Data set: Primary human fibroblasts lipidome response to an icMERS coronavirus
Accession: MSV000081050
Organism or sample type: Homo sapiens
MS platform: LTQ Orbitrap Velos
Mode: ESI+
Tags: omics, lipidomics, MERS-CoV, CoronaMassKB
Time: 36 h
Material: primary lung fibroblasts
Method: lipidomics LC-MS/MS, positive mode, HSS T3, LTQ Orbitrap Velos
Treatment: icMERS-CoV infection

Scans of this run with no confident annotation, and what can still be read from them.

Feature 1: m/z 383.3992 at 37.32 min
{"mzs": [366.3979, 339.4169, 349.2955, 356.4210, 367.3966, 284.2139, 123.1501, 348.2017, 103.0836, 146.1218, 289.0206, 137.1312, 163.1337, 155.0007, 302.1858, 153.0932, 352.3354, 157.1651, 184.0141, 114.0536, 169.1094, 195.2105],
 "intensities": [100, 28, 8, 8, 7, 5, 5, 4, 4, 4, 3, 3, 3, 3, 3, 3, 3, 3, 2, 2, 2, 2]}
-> C24H51N2O+; most likely C24H50N2O as [M+H]+. No structure assigned. This scan alone may not settle the call.
Chance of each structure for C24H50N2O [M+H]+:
CCCCCCCCCCCCCCCCCCNCCCCNC(C)=O, p=10%
CCCCCCCCCCCCCCCCCCC(=O)NCCCCCN (in silico), p=7%
N-(2-aminoethyl)docosanamide, CCCCCCCCCCCCCCCCCCCCCC(=O)NCCN, p=4%
not listed, p=79%

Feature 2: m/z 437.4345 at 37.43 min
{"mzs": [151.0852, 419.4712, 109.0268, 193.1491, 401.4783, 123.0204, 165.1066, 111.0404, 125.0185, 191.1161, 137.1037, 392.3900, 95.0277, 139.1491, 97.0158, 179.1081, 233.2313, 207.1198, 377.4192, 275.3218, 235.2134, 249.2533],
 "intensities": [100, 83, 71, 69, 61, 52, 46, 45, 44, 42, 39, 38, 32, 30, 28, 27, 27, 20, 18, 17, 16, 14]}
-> Composition C29H57O2+; not identified further. This scan alone may not settle the call. Some main peaks are unassigned, so the spectrum may be mixed.

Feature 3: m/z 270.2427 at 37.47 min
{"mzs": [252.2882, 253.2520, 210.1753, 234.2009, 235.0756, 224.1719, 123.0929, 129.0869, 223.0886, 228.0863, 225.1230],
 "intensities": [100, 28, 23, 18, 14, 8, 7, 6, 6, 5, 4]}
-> Ion formula probably C16H32NO2+. Some main peaks are unassigned, so the spectrum may be mixed.

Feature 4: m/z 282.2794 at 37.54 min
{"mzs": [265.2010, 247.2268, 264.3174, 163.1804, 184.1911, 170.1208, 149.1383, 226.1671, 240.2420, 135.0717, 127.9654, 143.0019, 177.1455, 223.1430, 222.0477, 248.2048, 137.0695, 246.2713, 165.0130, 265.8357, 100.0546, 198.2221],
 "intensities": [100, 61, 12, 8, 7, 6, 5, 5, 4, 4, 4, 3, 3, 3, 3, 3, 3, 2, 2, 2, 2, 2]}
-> Ion formula probably C18H36NO+. Some main peaks are unassigned, so the spectrum may be mixed.

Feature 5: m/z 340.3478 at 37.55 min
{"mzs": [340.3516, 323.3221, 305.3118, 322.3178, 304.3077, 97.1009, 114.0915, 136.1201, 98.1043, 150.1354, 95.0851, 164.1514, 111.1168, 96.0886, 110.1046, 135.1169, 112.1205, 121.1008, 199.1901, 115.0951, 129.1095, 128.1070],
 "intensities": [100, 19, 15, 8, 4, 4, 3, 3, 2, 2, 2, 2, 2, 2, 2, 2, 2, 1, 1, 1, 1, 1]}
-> Neutral losses: NH3 to 323.3221, H2O + NH3 to 305.3118. Fragments with one fitting formula: 135.1169 C10H15+, 128.1070 C7H14NO+, 121.1008 C9H13+, 114.0915 C6H12NO+, 111.1168 C8H15+, 97.1009 C7H13+, 95.0851 C7H11+. No confident formula. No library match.

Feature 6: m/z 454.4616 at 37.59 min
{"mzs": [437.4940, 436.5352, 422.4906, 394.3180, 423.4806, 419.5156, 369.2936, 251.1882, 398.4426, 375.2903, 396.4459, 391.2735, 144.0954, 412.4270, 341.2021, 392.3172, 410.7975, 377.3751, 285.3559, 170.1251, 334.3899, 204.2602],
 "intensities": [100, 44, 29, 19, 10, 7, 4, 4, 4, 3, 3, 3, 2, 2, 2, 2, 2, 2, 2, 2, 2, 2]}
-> Ion formula probably C29H60NO2+. This scan alone may not settle the call. Some main peaks are unassigned, so the spectrum may be mixed.

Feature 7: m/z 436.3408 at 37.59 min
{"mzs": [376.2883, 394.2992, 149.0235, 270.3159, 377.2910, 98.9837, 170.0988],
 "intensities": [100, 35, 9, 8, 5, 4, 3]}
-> Ion formula probably C26H46NO4+. This scan alone may not settle the call.

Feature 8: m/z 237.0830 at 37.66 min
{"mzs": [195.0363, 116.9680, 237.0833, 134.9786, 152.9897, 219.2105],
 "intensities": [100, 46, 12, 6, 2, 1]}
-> Probably not a sample metabolite as such: calcium adduct ion, CaC8H21O3S+.

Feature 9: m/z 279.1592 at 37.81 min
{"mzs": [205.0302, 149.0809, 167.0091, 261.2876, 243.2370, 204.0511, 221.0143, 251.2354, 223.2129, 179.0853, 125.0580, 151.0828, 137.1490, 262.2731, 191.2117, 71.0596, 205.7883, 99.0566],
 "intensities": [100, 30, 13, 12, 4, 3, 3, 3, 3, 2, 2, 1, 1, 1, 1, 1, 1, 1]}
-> Composition C16H23O4+; not identified further. This scan alone may not settle the call. Some main peaks are unassigned, so the spectrum may be mixed.

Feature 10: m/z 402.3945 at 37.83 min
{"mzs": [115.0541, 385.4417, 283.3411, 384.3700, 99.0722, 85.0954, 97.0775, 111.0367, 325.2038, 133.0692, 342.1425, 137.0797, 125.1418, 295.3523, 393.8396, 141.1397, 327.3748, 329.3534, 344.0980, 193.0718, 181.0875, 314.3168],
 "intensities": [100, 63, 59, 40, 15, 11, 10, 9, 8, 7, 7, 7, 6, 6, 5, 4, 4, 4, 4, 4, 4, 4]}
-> Ion formula probably C24H52NO3+. Some main peaks are unassigned, so the spectrum may be mixed.

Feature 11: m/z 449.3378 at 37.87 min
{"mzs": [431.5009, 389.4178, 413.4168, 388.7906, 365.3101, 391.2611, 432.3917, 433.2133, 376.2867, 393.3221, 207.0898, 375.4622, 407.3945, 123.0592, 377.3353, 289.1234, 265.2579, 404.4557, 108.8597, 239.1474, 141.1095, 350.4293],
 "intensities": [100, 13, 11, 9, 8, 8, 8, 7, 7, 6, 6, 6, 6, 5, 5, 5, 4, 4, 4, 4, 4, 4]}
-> Ion formula probably C26H45N2O4+. This scan alone may not settle the call. Some main peaks are unassigned, so the spectrum may be mixed.

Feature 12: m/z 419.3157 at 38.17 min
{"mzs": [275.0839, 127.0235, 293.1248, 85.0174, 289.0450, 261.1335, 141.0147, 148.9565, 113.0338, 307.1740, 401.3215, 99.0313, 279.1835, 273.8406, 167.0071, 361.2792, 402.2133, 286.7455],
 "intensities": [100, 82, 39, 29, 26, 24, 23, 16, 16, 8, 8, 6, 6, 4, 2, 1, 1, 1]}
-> Ion formula probably C26H43O4+. This scan alone may not settle the call. Some main peaks are unassigned, so the spectrum may be mixed.

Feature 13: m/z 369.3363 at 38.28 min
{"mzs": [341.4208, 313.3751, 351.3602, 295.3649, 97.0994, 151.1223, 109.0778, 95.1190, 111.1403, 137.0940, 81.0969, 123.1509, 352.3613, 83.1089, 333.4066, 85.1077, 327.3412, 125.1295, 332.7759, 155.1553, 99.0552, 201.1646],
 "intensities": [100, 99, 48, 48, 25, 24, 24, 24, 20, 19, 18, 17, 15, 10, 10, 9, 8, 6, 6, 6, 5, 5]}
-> Composition C23H45O3+; not identified further. This scan alone may not settle the call. Some main peaks are unassigned, so the spectrum may be mixed.

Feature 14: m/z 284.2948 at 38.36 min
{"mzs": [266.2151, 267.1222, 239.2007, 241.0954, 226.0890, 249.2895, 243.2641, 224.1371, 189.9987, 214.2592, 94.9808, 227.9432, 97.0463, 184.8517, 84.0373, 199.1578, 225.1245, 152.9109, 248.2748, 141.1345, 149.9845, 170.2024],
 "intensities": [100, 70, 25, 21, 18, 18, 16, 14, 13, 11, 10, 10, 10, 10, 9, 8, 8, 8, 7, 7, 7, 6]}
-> Ion formula probably C18H38NO+. Some main peaks are unassigned, so the spectrum may be mixed.

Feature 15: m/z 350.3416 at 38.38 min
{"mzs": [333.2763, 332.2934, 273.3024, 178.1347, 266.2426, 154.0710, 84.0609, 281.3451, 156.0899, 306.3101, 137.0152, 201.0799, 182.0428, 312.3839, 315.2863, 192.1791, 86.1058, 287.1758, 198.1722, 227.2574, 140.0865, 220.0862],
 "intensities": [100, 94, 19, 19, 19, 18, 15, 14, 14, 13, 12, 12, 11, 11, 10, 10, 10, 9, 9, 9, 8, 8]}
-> Ion formula probably C23H44NO+. This scan alone may not settle the call. Some main peaks are unassigned, so the spectrum may be mixed.

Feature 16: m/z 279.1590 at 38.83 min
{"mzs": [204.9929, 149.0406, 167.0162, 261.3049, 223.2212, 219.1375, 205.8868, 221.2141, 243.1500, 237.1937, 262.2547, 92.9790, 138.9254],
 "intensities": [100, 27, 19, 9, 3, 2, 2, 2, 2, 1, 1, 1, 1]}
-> Composition C16H23O4+; not identified further. This scan alone may not settle the call. Some main peaks are unassigned, so the spectrum may be mixed.

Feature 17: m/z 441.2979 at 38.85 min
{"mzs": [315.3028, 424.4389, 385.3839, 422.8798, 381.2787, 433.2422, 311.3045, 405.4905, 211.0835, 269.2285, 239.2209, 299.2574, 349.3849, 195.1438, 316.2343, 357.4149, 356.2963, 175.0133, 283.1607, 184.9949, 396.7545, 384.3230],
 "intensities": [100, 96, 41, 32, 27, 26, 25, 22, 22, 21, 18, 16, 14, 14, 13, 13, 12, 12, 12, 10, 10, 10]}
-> Ion formula probably C26H42NaO4+. This ion alone may not settle the call. Some main peaks are unassigned, so the spectrum may be mixed.

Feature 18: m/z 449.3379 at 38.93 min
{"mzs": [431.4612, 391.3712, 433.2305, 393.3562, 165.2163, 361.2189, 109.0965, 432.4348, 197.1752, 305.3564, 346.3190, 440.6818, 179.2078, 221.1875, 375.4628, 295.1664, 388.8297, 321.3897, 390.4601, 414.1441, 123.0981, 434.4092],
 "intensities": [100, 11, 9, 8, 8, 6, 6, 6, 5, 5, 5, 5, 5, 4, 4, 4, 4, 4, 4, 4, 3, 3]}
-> Ion formula probably C26H45N2O4+. This scan alone may not settle the call. Some main peaks are unassigned, so the spectrum may be mixed.

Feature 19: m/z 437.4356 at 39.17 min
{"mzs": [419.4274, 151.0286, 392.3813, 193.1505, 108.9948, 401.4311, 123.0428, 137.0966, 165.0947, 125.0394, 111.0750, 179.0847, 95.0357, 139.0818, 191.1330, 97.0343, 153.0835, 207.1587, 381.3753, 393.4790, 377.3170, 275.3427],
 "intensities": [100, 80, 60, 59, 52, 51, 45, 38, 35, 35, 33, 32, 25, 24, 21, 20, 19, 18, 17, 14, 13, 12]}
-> Composition C29H57O2+; not identified further. This scan alone may not settle the call. Some main peaks are unassigned, so the spectrum may be mixed.

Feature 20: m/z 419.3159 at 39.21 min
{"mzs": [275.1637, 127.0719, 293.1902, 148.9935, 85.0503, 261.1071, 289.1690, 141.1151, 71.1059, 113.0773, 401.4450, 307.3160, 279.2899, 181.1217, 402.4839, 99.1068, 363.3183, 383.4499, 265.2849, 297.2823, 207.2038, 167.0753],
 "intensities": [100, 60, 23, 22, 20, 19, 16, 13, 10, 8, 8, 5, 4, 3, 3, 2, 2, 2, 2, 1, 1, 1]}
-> Ion formula probably C26H43O4+. Some main peaks are unassigned, so the spectrum may be mixed.

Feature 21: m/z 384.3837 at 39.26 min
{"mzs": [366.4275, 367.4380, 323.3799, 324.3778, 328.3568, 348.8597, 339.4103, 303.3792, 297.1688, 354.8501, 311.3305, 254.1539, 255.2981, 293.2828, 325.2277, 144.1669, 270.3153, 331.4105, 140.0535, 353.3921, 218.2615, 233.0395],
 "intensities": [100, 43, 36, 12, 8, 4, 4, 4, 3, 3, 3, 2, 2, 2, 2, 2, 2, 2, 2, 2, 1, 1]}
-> Ion formula probably C24H50NO2+. Some main peaks are unassigned, so the spectrum may be mixed.

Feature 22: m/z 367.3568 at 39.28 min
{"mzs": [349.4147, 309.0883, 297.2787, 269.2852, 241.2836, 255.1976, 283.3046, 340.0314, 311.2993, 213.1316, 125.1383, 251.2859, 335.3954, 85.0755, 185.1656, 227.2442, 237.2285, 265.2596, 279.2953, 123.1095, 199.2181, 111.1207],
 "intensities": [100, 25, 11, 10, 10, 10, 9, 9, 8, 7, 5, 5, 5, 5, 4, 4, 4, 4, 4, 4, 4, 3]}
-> Ion formula probably C24H47O2+. Some main peaks are unassigned, so the spectrum may be mixed.
